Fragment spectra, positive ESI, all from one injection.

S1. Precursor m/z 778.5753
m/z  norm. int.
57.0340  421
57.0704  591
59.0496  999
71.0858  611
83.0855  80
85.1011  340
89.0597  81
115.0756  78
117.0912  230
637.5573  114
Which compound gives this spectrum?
Ion formula probably C45H81NO7P+. This scan alone may not settle the call. Retention 548 s.
Annotated peaks: 637.5573: C43H73O3+ loss of C2H8NO4P; 117.0912: C6H13O2+; 115.0756: C6H11O2+; 85.1011: C6H13+; 83.0855: C6H11+; 71.0858: C5H11+; 59.0496: C3H7O+; 57.0704: C4H9+; 57.0340: C3H5O+

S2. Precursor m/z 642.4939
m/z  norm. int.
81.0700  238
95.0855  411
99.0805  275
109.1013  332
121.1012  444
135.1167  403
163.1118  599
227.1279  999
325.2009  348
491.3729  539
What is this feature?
C36H68NO8+; most likely C36H64O8 as [M+NH4]+. No structure assigned. Retention 551 s.
Annotated peaks: 325.2009: C18H29O5+; 227.1279: C12H19O4+; 163.1118: C11H15O+; 135.1167: C10H15+; 121.1012: C9H13+; 109.1013: C8H13+; 99.0805: C6H11O+; 95.0855: C7H11+; 81.0700: C6H9+

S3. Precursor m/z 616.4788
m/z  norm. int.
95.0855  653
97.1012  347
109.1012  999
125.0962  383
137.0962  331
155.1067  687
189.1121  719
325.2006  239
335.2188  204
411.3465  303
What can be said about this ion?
Ion formula probably C34H66NO8+. Retention 547 s.
Annotated peaks: 411.3465: C25H47O4+; 325.2006: C18H29O5+; 189.1121: C9H17O4+; 155.1067: C9H15O2+; 137.0962: C9H13O+; 125.0962: C8H13O+; 109.1012: C8H13+; 97.1012: C7H13+; 95.0855: C7H11+

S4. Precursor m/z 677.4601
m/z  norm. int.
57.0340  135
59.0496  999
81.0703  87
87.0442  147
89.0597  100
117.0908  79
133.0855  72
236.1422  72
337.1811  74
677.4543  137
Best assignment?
C37H66NaO9+; most likely C37H66O9 as [M+Na]+. No structure assigned. This scan alone may not settle the call. Retention 554 s.
Annotated peaks: 677.4543: C37H66NaO9+ (precursor); 337.1811: C22H25O3+; 117.0908: C6H13O2+; 87.0442: C4H7O2+; 81.0703: C6H9+; 59.0496: C3H7O+; 57.0340: C3H5O+

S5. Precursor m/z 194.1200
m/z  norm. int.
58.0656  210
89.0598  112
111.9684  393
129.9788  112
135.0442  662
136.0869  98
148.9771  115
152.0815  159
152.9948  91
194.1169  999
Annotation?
Low-mass fragments fit 89.0598 C4H9O2+, 58.0656 C3H8N+. Possible markers: 89.0598 (polyethylene glycol unit). Retention 553 s.

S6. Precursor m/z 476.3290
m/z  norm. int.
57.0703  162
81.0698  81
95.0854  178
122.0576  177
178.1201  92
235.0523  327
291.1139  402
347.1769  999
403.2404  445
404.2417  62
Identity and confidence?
Ion formula probably C28H47NO3P+. Likely class: Benzene and substituted derivatives. Retention 551 s.
Structure candidates for C28H43O3P [M+NH4]+, most likely first: bis(2,4-ditert-butylphenyl) hydrogen phosphite, CC(C)(C)c1ccc(OP(O)Oc2ccc(C(C)(C)C)cc2C(C)(C)C)c(C(C)(C)C)c1: 44%; something else: 56%
Annotated peaks: 403.2404: C24H36O3P+ loss of C4H11N; 347.1769: C20H28O3P+ loss of C8H19N; 291.1139: C16H20O3P+ loss of C12H27N; 235.0523: C12H12O3P+; 95.0854: C7H11+; 81.0698: C6H9+; 57.0703: C4H9+

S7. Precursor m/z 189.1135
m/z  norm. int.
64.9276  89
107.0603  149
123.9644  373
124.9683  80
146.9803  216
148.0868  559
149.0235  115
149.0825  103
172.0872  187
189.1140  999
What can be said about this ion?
Ion formula C10H13N4+; adduct and structure open. This scan alone may not settle the call. Retention 546 s.
Annotated peaks: 189.1140: C10H13N4+ (precursor); 172.0872: C10H10N3+ loss of NH3; 149.0825: C7H9N4+ loss of C3H4; 148.0868: C8H10N3+ loss of C2H3N; 107.0603: C6H7N2+ loss of C4H6N2

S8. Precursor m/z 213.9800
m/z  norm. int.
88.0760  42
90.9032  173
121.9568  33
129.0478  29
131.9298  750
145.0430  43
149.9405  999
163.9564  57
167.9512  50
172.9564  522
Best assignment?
Reads as inorganic or metal-containing ion. Retention 549 s.

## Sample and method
Sample origin: Mus musculus
Acquired on: Q Exactive
Preparation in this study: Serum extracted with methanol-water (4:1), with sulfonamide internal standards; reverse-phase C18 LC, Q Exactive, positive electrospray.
Treatment: sleep deprivation
Extract: methanol-water (4:1)
Strain: C57BL/6N
Method: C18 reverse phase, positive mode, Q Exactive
Material: serum
Dataset: ONR Primary - plasma
